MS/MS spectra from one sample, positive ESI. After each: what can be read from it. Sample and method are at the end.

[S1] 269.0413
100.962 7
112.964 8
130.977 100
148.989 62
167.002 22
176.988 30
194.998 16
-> Likely inorganic or metal-containing ion. Estimated probability 0.80. RT 1.0 min.

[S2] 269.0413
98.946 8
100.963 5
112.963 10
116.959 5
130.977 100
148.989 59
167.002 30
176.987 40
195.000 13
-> Likely inorganic or metal-containing ion. Estimated probability 0.80. RT 1.0 min.

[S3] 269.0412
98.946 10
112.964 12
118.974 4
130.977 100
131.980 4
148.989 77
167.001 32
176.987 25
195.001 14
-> Likely inorganic or metal-containing ion. Estimated probability 0.80. RT 1.0 min.

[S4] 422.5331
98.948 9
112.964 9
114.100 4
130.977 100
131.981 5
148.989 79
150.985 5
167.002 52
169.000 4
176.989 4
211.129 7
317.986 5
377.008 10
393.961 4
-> Likely inorganic or metal-containing ion. Estimated probability 0.80. RT 1.3 min.

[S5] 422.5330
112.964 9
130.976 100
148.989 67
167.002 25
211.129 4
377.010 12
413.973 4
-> Likely inorganic or metal-containing ion. Estimated probability 0.80. RT 1.3 min.

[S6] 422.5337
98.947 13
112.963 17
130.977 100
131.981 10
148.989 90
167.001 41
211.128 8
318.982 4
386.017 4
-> Likely inorganic or metal-containing ion. Estimated probability 0.80. RT 1.4 min.

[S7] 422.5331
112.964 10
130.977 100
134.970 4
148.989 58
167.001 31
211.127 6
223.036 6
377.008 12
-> Likely inorganic or metal-containing ion. Estimated probability 0.80. RT 1.4 min.

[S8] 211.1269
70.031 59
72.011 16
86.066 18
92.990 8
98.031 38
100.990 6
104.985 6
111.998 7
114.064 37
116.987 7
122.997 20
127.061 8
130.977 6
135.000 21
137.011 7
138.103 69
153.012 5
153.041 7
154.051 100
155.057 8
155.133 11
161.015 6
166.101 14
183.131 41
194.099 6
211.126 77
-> Precursor loses CO to 183.131. RT 1.4 min.

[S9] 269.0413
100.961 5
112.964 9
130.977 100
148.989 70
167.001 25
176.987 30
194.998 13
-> Likely inorganic or metal-containing ion. Estimated probability 0.80. RT 1.5 min.

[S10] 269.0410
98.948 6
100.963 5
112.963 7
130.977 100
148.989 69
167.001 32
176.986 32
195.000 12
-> Likely inorganic or metal-containing ion. Estimated probability 0.80. RT 1.5 min.

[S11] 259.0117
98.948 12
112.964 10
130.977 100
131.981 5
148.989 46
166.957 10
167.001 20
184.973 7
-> Likely inorganic or metal-containing ion. This scan alone may not settle the call. Estimated probability 0.69. RT 1.5 min.

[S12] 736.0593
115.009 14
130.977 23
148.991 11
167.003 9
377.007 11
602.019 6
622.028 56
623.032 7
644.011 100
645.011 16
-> Formula candidates: C31H23NNaO17S+ (score 0.09, explains 94%). RT 1.5 min.

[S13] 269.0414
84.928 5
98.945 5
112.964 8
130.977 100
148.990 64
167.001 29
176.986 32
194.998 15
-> Likely inorganic or metal-containing ion. Estimated probability 0.80. RT 1.6 min.

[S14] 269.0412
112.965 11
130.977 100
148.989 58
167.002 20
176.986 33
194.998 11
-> Likely inorganic or metal-containing ion. Estimated probability 0.80. RT 1.6 min.

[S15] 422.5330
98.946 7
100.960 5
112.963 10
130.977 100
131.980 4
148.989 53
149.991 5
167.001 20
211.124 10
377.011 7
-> Likely inorganic or metal-containing ion. Estimated probability 0.80. RT 1.9 min.

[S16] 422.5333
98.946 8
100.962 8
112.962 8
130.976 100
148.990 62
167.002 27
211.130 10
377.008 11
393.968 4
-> Likely inorganic or metal-containing ion. Estimated probability 0.80. RT 1.9 min.

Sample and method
Acquired on: impact HD
Sample metadata: run type: pooled QC
Dataset: Human Skin Microbiome Isolates
